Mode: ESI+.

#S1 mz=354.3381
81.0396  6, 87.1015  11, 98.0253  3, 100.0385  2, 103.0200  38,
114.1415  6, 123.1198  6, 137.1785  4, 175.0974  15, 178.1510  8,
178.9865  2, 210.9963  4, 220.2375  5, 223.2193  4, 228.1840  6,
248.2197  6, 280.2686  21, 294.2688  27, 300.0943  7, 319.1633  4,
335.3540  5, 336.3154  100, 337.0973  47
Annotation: Ion formula probably C22H44NO2+. Much of the strong signal is not assigned to this ion. tR 14.5 min.

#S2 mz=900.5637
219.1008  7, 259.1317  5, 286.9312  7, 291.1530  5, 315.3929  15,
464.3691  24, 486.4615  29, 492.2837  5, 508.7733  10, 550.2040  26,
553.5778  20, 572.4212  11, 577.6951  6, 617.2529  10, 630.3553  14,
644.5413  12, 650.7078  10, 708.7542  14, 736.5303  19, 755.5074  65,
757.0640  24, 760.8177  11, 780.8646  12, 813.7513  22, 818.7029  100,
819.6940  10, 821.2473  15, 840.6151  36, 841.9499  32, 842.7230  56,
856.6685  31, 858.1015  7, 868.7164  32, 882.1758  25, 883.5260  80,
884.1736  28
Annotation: Ion formula probably C47H83NO13P+. A better scan would help confirm this. Much of the strong signal is not assigned to this ion. tR 14.6 min.

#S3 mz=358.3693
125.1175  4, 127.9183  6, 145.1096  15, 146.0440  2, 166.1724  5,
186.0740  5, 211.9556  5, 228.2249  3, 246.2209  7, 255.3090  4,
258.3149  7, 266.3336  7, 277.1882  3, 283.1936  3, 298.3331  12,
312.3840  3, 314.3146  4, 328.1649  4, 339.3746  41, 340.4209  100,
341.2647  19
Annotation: Ion formula probably C22H48NO2+. Much of the strong signal is not assigned to this ion. tR 14.3 min.

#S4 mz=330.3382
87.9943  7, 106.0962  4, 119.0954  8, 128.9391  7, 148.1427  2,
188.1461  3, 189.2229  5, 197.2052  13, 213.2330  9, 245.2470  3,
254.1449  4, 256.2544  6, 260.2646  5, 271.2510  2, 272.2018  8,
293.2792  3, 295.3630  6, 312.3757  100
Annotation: Composition C20H44NO2+; not identified further. A better scan would help confirm this. Much of the strong signal is not assigned to this ion. tR 14.5 min.

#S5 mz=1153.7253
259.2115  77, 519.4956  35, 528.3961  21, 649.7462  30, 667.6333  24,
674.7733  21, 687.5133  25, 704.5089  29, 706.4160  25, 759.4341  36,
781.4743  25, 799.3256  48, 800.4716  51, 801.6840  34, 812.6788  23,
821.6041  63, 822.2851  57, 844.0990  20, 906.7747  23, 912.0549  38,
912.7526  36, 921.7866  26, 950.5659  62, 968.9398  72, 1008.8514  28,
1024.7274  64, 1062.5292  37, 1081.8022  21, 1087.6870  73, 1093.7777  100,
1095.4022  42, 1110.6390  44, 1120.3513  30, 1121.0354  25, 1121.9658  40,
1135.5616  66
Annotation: Ion formula probably C57H105N2O21+. This ion alone may not settle the call. tR 14.4 min.

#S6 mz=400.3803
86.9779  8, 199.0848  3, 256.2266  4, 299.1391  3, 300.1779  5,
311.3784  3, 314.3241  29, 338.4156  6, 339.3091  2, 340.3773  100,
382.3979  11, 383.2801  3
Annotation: Ion formula probably C24H50NO3+. tR 14.5 min.

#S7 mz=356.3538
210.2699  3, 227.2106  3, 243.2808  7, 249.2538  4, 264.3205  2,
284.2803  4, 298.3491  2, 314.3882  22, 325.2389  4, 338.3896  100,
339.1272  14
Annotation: Ion formula probably C22H46NO2+. Much of the strong signal is not assigned to this ion. tR 14.5 min.

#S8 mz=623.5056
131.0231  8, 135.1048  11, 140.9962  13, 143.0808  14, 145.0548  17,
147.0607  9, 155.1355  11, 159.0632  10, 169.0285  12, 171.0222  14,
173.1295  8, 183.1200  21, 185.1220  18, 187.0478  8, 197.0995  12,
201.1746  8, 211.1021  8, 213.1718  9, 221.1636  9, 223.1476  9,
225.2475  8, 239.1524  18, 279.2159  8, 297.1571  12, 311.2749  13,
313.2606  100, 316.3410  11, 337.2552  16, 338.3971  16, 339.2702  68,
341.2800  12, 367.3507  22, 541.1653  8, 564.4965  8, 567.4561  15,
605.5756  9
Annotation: Composition C41H67O4+; not identified further. A better scan would help confirm this. Much of the strong signal is not assigned to this ion. tR 14.6 min.

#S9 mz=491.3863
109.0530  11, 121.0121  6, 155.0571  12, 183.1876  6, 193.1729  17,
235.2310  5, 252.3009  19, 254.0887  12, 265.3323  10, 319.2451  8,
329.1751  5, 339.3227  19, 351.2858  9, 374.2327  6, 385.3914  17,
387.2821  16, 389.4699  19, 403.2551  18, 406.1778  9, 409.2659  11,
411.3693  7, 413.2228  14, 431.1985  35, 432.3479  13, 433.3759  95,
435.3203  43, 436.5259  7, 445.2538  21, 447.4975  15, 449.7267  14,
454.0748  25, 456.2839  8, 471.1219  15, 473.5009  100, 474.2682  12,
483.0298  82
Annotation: Composition C29H51N2O4+; not identified further. A better scan would help confirm this. Much of the strong signal is not assigned to this ion. tR 14.6 min.

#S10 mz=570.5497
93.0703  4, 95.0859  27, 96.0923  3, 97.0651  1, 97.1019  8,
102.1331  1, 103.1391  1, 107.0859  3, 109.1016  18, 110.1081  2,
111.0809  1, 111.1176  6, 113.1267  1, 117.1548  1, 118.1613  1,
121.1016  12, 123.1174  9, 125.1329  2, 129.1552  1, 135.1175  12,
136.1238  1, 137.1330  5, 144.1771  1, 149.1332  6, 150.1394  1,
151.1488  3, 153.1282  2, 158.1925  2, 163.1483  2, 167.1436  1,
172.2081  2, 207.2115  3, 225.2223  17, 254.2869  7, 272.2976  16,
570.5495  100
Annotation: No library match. No formula scored well. Small ions: 163.1483 C12H19+, 153.1282 C10H17O+, 151.1488 C11H19+, 149.1332 C11H17+, 137.1330 C10H17+, 135.1175 C10H15+, 125.1329 C9H17+, 123.1174 C9H15+, 121.1016 C9H13+, 111.1176 C8H15+, 109.1016 C8H13+, 107.0859 C8H11+, 97.1019 C7H13+, 95.0859 C7H11+, 93.0703 C7H9+. tR 14.4 min.

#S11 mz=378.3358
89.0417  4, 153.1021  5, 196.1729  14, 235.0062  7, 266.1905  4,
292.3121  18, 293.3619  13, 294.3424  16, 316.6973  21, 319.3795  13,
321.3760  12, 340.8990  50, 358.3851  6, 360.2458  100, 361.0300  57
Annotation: Ion formula probably C22H45NNaO2+. This ion alone may not settle the call. Much of the strong signal is not assigned to this ion. tR 14.6 min.

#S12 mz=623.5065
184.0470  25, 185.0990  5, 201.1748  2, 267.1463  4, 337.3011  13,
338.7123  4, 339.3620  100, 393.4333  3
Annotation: Ion formula probably C41H67O4+. A better scan would help confirm this. tR 14.1 min.

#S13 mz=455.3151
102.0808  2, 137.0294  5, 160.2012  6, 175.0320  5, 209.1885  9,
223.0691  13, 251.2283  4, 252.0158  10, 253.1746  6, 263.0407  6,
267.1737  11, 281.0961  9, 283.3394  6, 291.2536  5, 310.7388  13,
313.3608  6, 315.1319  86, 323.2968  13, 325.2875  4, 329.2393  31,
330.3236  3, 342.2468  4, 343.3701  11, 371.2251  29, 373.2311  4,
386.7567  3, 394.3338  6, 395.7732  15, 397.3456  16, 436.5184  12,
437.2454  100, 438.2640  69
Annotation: Ion formula probably C27H44NaO4+. This ion alone may not settle the call. Much of the strong signal is not assigned to this ion. tR 14.7 min.

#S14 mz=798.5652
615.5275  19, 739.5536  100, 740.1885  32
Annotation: C42H82NNaO9P+; most likely C42H82NO9P as [M+Na]+. No structure assigned. A better scan would help confirm this. Estimated probability 0.71. tR 14.3 min.

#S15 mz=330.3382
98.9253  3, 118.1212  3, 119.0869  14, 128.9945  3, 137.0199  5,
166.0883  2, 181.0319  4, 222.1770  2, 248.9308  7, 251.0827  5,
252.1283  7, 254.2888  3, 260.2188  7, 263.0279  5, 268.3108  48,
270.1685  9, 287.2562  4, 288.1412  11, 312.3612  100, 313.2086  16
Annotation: Ion formula probably C20H44NO2+. A better scan would help confirm this. Much of the strong signal is not assigned to this ion. tR 14.1 min.

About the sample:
Organism or sample type: Homo sapiens
Instrument: LTQ Orbitrap Velos
Time: 48 h
Treatment: viral protein NSP13 plasmid
Strain: HEK293T
Material: cells
Title: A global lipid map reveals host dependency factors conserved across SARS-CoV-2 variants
